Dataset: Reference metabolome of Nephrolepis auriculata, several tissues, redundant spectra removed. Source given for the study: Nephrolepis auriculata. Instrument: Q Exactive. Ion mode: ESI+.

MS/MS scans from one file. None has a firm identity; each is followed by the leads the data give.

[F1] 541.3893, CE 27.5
[67.0551 82 <C5H7+>; 79.0550 100 <C6H7+>; 81.0706 69 <C6H9+>; 91.0549 70 <C7H7+>; 93.0705 85 <C7H9+>; 95.0862 45 <C7H11+>; 105.0704 48 <C8H9+>; 107.0860 33 <C8H11+>; 147.1170 32 <C11H15+>; 541.3895 91 <C34H53O5+ (precursor)>]
Annotation: Ion formula probably C34H53O5+.

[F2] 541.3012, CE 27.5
[55.0551 47 <C4H7+>; 81.0706 75 <C6H9+>; 85.0291 46 <C4H5O2+>; 93.0705 60 <C7H9+>; 95.0861 100 <C7H11+>; 97.1017 46 <C7H13+>; 107.0860 60 <C8H11+>; 109.1016 56 <C8H13+>; 119.0857 52 <C9H11+>; 275.2007 61 <C18H27O2+>]
Annotation: Ion formula probably C28H45O10+. Confidence 0.74.

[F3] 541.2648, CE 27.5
[69.0344 43 <C4H5O+>; 81.0342 29 <C5H5O+>; 85.0291 71 <C4H5O2+>; 121.1015 44 <C9H13+>; 127.0393 48 <C6H7O3+>; 195.1382 31 <C12H19O2+>; 215.1433 46 <C15H19O+>; 233.1538 79 <C15H21O2+>; 275.2008 100 <C18H27O2+>; 293.2114 48 <C18H29O3+>]
Annotation: C27H41O11+; most likely C27H40O11 as [M+H]+. No structure assigned. Confidence 0.77.

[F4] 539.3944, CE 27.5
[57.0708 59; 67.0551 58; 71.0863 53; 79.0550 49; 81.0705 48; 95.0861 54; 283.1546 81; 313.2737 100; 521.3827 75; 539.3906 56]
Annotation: By mass alone: 95.0861 C7H11+, 81.0705 C6H9+. Formula: undetermined. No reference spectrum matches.

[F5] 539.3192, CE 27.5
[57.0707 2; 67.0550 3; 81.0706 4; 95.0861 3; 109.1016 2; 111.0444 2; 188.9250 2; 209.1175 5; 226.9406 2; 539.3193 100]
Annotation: By mass alone: 111.0444 C6H7O2+, 109.1016 C8H13+, 95.0861 C7H11+. Formula: undetermined. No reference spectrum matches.

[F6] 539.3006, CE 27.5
[67.0551 53 <C5H7+>; 79.0550 55 <C6H7+>; 81.0707 39 <C6H9+>; 91.0549 100 <C7H7+>; 93.0705 38 <C7H9+>; 95.0498 62 <C6H7O+>; 105.0704 59 <C8H9+>; 129.0702 44 <C10H9+>; 241.1226 53 <C16H17O2+>; 539.2961 50 <C32H43O7+ (precursor)>]
Annotation: Ion formula probably C32H43O7+. Confidence 0.85.

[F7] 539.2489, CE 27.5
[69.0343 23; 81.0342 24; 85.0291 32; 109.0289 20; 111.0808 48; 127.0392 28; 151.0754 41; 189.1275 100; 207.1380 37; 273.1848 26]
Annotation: Candidate ion formulas, none certain: C27H39O11+ (85% of fragment height). Top candidate: [M+H]+ of C27H38O11. Assuming C27H39O11+: main product ions: 273.1848 C18H25O2+, 207.1380 C13H19O2+, 189.1275 C13H17O+, 151.0754 C9H11O2+, 127.0392 C6H7O3+, 111.0808 C7H11O+, 109.0289 C6H5O2+, 85.0291 C4H5O2+, 81.0342 C5H5O+, 69.0343 C4H5O+. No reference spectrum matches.

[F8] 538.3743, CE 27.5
[55.0551 2; 67.0551 2; 77.9571 2; 91.0548 6 <C7H7+>; 119.0495 17 <C8H7O+>; 147.0441 100 <C9H7O2+>; 188.9246 2; 226.9389 2; 329.2672 3; 475.3059 19 <C28H43O6+ (loss of C2H9NO)>]
Annotation: Ion formula probably C30H52NO7+. Confidence 0.61.

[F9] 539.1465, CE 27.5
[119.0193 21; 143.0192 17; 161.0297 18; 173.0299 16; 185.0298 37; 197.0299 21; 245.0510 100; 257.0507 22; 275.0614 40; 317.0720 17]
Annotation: Candidate ion formulas, none certain: C25H28N2NaO8S+ (95% of fragment height). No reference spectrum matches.

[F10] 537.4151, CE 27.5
[67.0551 59 <C5H7+>; 79.0549 73 <C6H7+>; 81.0706 53 <C6H9+>; 91.0547 52 <C7H7+>; 93.0705 69 <C7H9+>; 95.0861 45 <C7H11+>; 105.0704 42 <C8H9+>; 281.1748 63 <C16H25O4+>; 313.2735 87; 519.4045 100 <C32H55O5+ (loss of H2O)>]
Annotation: Ion formula probably C32H57O6+.

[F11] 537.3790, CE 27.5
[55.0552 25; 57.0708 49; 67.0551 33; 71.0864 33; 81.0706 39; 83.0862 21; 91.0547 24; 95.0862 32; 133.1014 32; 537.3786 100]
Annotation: By mass alone: 133.1014 C10H13+, 95.0862 C7H11+, 91.0547 C7H7+, 83.0862 C6H11+, 81.0706 C6H9+. Formula: undetermined. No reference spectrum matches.

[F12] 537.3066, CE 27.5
[61.0294 46 <C2H5O2+>; 71.0864 100 <C5H11+>; 85.0292 42 <C4H5O2+>; 91.0547 46 <C7H7+>; 97.0290 33 <C5H5O2+>; 99.0810 93 <C6H11O+>; 117.0703 53 <C9H9+>; 119.0860 45 <C9H11+>; 151.1119 74 <C10H15O+>; 187.1121 31 <C13H15O+>]
Annotation: Ion formula probably C24H50NaO9S+. This spectrum alone may not be enough to confirm it. Confidence 0.69.
Possible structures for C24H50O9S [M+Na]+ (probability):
  CCCCCCCCCCCCCCOCCOCCOCCOCCOCCOS(=O)(=O)O (0.44)
  something else (0.56)

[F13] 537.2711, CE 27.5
[86.0971 29 <C5H12N+>; 120.0811 100 <C8H10N+>; 188.1071 11 <C12H14NO+>; 203.1179 11 <C12H15N2O+>; 231.1129 15 <C13H15N2O2+>; 249.1236 23 <C13H17N2O3+>; 277.1182 16 <C14H17N2O4+>; 396.1919 31 <C22H26N3O4+>; 424.1867 61 <C23H26N3O5+>; 537.2724 47 <C29H37N4O6+ (precursor)>]
Annotation: C29H37N4O6+; most likely C29H36N4O6 as [M+H]+. No structure assigned. Confidence 0.88.

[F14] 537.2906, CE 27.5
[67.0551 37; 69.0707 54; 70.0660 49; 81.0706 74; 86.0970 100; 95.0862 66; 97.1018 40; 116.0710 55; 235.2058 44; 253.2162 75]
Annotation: By mass alone: 116.0710 C5H10NO2+, 97.1018 C7H13+, 95.0862 C7H11+, 86.0970 C5H12N+. Formula: undetermined. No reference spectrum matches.

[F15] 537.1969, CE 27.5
[81.0706 32 <C6H9+>; 111.0081 24 <C5H3O3+>; 139.0390 45 <C7H7O3+>; 251.1644 43 <C15H23O3+>; 279.1593 100 <C16H23O4+>; 389.1592 21; 483.1650 21; 501.1753 23; 519.1864 92 <C26H31O11+ (loss of H2O)>; 537.1964 32 <C26H33O12+ (precursor)>]
Annotation: Ion formula probably C26H33O12+. Confidence 0.60.

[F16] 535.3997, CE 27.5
[55.0552 26 <C4H7+>; 67.0552 27 <C5H7+>; 69.0706 33 <C5H9+>; 79.0550 38 <C6H7+>; 81.0707 37 <C6H9+>; 83.0862 25 <C6H11+>; 91.0546 27 <C7H7+>; 93.0704 44 <C7H9+>; 311.2589 37 <C19H35O3+>; 517.3895 100 <C32H53O5+ (loss of H2O)>]
Annotation: Ion formula probably C32H55O6+. Confidence 0.78.

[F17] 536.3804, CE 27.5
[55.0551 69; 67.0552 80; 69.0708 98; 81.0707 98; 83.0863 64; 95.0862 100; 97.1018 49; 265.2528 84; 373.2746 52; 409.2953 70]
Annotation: By mass alone: 97.1018 C7H13+, 95.0862 C7H11+. Formula: undetermined. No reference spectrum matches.

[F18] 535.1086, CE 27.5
[69.0344 6 <C4H5O+>; 81.0342 8 <C5H5O+>; 85.0291 10 <C4H5O2+>; 87.0083 5 <C3H3O3+>; 97.0291 4; 109.0288 6 <C6H5O2+>; 127.0392 8 <C6H7O3+>; 153.0186 4; 159.0291 4 <C6H7O5+>; 287.0551 100 <C15H11O6+>]
Annotation: [M+H]+ of C24H22O14; probably UNII-Y21Y84KXUM, O=C(O)CC(=O)OCC1OC(Oc2c(-c3ccc(O)cc3)oc3cc(O)cc(O)c3c2=O)C(O)C(O)C1O or a near isomer. Class: Flavonoids. Confidence 0.75.
Possible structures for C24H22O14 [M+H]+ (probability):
  UNII-Y21Y84KXUM, O=C(O)CC(=O)OCC1OC(Oc2c(-c3ccc(O)cc3)oc3cc(O)cc(O)c3c2=O)C(O)C(O)C1O (0.75)
  something else (0.25)

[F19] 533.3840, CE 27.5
[67.0551 100 <C5H7+>; 79.0549 71 <C6H7+>; 81.0706 86 <C6H9+>; 91.0549 67 <C7H7+>; 93.0705 65 <C7H9+>; 95.0861 58 <C7H11+>; 105.0704 43 <C8H9+>; 281.1749 36 <C16H25O4+>; 309.2425 65 <C19H33O3+>; 515.3737 85 <C32H51O5+ (loss of H2O)>]
Annotation: C32H53O6+; most likely C32H52O6 as [M+H]+. No structure assigned. Confidence 0.73.

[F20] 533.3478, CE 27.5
[55.0552 45 <C4H7+>; 67.0551 72 <C5H7+>; 79.0550 56 <C6H7+>; 81.0707 72 <C6H9+>; 91.0549 50 <C7H7+>; 93.0705 62 <C7H9+>; 105.0704 49 <C8H9+>; 107.0860 42 <C8H11+>; 515.3370 100 <C31H47O6+ (loss of H2O)>; 533.3477 59 <C31H49O7+ (precursor)>]
Annotation: Ion formula probably C31H49O7+. Confidence 0.63.

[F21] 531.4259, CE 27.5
[55.0552 67 <C4H7+>; 67.0551 49 <C5H7+>; 69.0707 100 <C5H9+>; 81.0706 49 <C6H9+>; 83.0863 46 <C6H11+>; 95.0861 53 <C7H11+>; 97.1018 36 <C7H13+>; 287.2217 96 <C16H31O4+>; 301.2375 75 <C17H33O4+>; 513.4153 44 <C30H57O6+ (loss of H2O)>]
Annotation: Ion formula probably C30H59O7+. Confidence 0.60.

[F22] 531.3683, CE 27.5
[67.0551 75 <C5H7+>; 79.0550 47 <C6H7+>; 81.0706 59 <C6H9+>; 91.0549 100 <C7H7+>; 93.0705 41 <C7H9+>; 95.0861 40 <C7H11+>; 105.0703 50 <C8H9+>; 133.1014 44 <C10H13+>; 253.1432 45 <C14H21O4+>; 513.3578 36 <C32H49O5+ (loss of H2O)>]
Annotation: C32H51O6+; most likely C32H50O6 as [M+H]+. No structure assigned. Confidence 0.73.

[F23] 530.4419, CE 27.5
[57.0708 35 <C4H9+>; 81.0706 31 <C6H9+>; 83.0863 27 <C6H11+>; 87.0448 45 <C4H7O2+>; 95.0861 55 <C7H11+>; 109.1017 27 <C8H13+>; 229.1802 28 <C13H25O3+>; 285.2061 62 <C16H29O4+>; 285.2424 100 <C17H33O3+>; 495.4047 52 <C30H55O5+ (loss of H2O + NH3)>]
Annotation: Ion formula probably C30H60NO6+. Confidence 0.81.

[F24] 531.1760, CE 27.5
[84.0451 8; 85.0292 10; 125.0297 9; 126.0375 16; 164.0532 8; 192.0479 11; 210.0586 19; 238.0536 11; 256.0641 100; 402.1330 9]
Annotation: By mass alone: 84.0451 C4H6NO+. Formula: undetermined. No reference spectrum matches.

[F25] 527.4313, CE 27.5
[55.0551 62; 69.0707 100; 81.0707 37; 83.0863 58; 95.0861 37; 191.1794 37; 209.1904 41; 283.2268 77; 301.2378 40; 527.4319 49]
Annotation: By mass alone: 95.0861 C7H11+, 83.0863 C6H11+. Formula: undetermined. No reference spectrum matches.

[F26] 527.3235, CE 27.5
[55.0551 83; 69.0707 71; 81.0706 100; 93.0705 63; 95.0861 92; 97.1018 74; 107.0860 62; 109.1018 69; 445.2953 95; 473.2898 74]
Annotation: By mass alone: 109.1018 C8H13+, 107.0860 C8H11+, 97.1018 C7H13+, 95.0861 C7H11+, 93.0705 C7H9+, 81.0706 C6H9+. Formula: undetermined. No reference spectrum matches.

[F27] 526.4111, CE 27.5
[57.0708 38 <C4H9+>; 67.0551 33 <C5H7+>; 89.0604 33; 91.0549 63 <C7H7+>; 95.0498 31 <C6H7O+>; 105.0704 34 <C8H9+>; 133.1013 35 <C10H13+>; 253.1439 78 <C14H21O4+>; 313.2738 92 <C19H37O3+>; 491.3737 100 <C30H51O5+ (loss of H2O + NH3)>]
Annotation: Ion formula probably C30H56NO6+.

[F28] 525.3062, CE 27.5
[67.0551 26 <C5H7+>; 81.0706 27 <C6H9+>; 95.0861 34 <C7H11+>; 109.1015 22 <C8H13+>; 181.0495 30 <C9H9O4+>; 195.0654 37 <C10H11O4+>; 199.0603 60 <C9H11O5+>; 489.2845 26; 507.2958 77 <C28H43O8+ (loss of H2O)>; 525.3069 100 <C28H45O9+ (precursor)>]
Annotation: Ion formula probably C28H45O9+. Confidence 0.85.

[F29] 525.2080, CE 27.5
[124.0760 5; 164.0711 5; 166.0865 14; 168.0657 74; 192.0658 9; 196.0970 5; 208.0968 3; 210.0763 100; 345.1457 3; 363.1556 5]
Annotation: Candidate ion formulas, none certain: C24H33N2O11+ (94% of fragment height). Top candidate: [M+H]+ of C24H32N2O11. Assuming C24H33N2O11+: fragments: 363.1556 C18H23N2O6+, 210.0763 C10H12NO4+, 196.0970 C10H14NO3+, 192.0658 C10H10NO3+, 168.0657 C8H10NO3+, 166.0865 C9H12NO2+, 164.0711 C9H10NO2+, 124.0760 C7H10NO+. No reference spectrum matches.

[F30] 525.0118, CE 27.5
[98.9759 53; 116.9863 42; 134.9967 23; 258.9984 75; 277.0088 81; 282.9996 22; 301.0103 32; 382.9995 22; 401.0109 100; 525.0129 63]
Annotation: Formula: undetermined. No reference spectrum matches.
